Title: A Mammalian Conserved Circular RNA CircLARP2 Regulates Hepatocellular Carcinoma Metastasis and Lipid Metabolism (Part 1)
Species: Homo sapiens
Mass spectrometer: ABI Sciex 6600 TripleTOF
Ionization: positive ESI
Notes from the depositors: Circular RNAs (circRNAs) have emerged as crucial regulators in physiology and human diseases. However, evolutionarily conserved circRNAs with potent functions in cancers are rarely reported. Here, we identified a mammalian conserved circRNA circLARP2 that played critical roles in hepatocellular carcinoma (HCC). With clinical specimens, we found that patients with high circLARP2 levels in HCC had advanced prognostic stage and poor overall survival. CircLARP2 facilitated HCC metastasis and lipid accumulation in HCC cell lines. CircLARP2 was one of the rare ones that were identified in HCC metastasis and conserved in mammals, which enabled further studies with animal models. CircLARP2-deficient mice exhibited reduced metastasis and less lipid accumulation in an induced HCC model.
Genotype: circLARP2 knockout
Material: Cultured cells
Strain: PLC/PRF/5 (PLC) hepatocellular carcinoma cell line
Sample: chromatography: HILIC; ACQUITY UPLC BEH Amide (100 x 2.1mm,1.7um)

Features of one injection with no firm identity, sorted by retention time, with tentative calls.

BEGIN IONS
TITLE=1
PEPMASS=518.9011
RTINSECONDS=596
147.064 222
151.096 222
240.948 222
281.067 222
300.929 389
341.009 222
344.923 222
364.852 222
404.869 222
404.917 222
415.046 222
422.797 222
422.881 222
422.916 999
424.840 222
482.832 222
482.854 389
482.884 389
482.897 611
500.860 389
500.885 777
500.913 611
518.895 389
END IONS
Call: Reads as inorganic or metal-containing ion. Estimated probability 0.65.

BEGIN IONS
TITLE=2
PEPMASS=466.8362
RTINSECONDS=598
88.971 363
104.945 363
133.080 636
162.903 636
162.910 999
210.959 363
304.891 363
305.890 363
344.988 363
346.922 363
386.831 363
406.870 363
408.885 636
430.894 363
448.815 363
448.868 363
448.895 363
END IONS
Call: Reads as inorganic or metal-containing ion. Estimated probability 0.65. The spectrum may be mixed.

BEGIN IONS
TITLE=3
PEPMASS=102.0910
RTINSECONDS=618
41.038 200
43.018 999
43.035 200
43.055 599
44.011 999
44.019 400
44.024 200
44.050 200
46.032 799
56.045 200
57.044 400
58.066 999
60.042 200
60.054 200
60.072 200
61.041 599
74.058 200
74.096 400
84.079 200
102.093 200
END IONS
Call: Composition C5H12NO+; not identified further. Much of the strong signal is not assigned to this ion.

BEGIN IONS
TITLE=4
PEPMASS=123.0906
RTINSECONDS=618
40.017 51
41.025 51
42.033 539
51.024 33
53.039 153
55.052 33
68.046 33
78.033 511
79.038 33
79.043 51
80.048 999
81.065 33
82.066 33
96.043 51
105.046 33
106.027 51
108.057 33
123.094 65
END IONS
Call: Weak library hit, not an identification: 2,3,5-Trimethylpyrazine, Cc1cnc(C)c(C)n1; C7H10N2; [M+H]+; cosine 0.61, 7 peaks. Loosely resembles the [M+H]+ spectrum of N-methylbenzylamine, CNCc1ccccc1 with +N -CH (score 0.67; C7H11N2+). Losses from the precursor: C2H7N to 78.033. Fragments with one fitting formula: 53.039 C4H5+, 42.033 C2H4N+, 40.017 C2H2N+. The spectrum may be mixed.
